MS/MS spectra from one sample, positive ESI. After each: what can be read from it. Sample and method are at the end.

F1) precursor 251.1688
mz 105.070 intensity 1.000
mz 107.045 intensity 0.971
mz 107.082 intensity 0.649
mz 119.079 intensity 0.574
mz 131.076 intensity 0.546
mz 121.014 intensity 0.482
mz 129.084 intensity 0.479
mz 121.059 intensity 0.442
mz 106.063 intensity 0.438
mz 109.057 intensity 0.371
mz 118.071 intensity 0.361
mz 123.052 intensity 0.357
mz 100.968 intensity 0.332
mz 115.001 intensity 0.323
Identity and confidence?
Formula: undetermined. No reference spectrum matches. Retention 597 s.

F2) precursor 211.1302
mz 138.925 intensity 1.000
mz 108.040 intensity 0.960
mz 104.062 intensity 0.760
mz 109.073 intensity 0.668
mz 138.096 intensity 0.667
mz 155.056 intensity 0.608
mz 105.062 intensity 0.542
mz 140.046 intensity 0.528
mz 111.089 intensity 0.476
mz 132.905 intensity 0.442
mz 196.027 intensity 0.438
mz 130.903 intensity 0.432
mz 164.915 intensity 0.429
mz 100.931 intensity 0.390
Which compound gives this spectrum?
Formula: undetermined. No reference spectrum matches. Retention 567 s.

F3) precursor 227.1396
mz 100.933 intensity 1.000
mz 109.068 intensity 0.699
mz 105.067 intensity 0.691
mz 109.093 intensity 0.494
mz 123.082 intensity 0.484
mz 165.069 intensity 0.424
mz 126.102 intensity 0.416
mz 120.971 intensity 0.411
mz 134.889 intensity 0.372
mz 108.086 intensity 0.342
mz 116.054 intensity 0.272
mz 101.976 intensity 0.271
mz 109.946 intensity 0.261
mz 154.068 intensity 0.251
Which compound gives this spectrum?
Formula: undetermined. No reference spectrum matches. Retention 602 s.

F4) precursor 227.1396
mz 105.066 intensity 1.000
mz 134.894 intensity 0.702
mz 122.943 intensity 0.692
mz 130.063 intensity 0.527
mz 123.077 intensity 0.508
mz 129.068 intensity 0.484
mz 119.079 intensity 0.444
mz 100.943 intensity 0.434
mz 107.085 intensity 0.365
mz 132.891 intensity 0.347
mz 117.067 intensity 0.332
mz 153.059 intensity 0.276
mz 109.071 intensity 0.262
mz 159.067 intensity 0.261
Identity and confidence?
Ion formula probably C11H19N2O3+. Some main peaks are unassigned, so the spectrum may be mixed. Retention 568 s.

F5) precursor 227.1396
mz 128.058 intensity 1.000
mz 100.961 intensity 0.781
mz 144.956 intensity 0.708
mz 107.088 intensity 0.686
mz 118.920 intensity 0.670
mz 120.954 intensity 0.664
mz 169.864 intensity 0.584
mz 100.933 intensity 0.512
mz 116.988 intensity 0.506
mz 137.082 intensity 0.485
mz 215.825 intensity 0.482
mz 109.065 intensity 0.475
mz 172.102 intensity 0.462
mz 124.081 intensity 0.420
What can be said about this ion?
Formula: undetermined. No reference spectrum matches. Retention 541 s.

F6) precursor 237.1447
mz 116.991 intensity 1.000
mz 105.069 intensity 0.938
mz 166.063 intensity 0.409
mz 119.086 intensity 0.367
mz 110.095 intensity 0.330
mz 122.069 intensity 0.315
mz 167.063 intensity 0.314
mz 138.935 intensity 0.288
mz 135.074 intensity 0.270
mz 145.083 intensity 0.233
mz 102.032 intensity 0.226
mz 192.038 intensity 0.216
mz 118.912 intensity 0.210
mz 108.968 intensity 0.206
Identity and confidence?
Formula: undetermined. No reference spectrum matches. Retention 589 s.

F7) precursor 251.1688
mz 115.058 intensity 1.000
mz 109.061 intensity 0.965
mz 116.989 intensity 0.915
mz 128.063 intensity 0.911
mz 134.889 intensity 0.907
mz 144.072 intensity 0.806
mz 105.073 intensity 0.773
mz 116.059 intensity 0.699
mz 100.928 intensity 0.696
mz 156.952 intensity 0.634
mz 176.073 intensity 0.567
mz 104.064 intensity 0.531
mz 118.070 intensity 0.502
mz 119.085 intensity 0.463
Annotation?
Formula: undetermined. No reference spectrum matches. Retention 549 s.

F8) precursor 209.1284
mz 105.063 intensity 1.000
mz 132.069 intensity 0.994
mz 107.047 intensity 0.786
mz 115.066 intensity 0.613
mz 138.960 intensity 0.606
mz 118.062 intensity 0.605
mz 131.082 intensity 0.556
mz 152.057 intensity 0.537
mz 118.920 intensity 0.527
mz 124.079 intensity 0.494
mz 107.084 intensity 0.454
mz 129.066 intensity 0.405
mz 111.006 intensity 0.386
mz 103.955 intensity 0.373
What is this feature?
Ion formula probably C11H17N2O2+. Some main peaks are unassigned, so the spectrum may be mixed. Retention 585 s.

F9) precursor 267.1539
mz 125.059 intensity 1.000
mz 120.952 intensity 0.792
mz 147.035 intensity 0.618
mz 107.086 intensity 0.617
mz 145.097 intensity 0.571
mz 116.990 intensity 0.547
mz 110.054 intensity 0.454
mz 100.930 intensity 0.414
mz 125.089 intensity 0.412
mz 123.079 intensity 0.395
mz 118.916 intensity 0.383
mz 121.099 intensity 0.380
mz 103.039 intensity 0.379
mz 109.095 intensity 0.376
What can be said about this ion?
Fragments with one fitting formula: 145.097 C6H13N2O2+, 107.086 C8H11+, 103.039 C4H7O3+. Formula: undetermined. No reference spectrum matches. Retention 578 s.

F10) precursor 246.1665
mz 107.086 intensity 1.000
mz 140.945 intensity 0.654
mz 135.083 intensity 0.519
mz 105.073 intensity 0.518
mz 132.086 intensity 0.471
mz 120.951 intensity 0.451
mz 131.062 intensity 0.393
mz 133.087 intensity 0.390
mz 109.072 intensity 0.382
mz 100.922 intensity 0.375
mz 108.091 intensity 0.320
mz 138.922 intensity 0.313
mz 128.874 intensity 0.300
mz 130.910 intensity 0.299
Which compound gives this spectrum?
Formula: undetermined. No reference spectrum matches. Retention 537 s.

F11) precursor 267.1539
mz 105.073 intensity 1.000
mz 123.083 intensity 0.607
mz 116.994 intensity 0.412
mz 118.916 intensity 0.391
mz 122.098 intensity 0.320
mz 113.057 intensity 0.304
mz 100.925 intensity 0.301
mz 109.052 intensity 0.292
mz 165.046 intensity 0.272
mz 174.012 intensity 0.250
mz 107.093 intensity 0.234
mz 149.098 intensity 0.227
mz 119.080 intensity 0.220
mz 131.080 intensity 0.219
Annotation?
Fragments with one fitting formula: 119.080 C4H11N2O2+. Formula: undetermined. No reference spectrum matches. Retention 593 s.

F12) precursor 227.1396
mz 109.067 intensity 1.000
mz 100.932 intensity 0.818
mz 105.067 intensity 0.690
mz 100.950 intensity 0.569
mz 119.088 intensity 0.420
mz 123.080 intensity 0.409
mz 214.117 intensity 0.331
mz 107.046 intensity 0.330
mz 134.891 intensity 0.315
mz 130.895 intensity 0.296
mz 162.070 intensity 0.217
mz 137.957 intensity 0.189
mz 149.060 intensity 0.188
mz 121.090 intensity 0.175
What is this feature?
Formula: undetermined. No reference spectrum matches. Retention 573 s.

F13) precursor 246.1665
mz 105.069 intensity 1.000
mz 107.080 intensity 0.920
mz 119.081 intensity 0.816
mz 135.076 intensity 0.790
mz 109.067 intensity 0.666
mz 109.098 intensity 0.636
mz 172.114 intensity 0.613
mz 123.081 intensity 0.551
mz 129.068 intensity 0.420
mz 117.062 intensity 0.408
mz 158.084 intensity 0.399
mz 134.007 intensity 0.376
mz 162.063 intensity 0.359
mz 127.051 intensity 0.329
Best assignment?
Formula: undetermined. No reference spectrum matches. Retention 579 s.

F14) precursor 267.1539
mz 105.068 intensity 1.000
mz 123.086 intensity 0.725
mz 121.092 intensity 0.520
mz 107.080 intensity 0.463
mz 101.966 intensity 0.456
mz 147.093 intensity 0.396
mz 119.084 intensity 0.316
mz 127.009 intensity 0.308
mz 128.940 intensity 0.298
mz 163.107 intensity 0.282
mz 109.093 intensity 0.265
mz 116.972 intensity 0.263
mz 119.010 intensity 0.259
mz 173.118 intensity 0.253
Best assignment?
Fragments with one fitting formula: 163.107 C6H15N2O3+. Formula: undetermined. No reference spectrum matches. Retention 588 s.

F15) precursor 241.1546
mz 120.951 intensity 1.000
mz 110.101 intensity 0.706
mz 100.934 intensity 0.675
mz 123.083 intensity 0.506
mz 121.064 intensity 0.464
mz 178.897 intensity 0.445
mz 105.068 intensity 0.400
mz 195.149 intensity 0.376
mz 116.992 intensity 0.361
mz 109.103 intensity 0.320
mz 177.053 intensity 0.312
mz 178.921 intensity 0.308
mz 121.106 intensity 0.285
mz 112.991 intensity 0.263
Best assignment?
Ion formula probably C12H21N2O3+. Some main peaks are unassigned, so the spectrum may be mixed. Retention 546 s.

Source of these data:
Listed for the study as a whole: rat, mouse
MS platform: 6530 QTOF/MS
Preparation in this study: Plasma samples from orally dosed animals analysed by LC-MS/MS on an Agilent 6530 QTOF.
Material: plasma
Time: 4 h
Title: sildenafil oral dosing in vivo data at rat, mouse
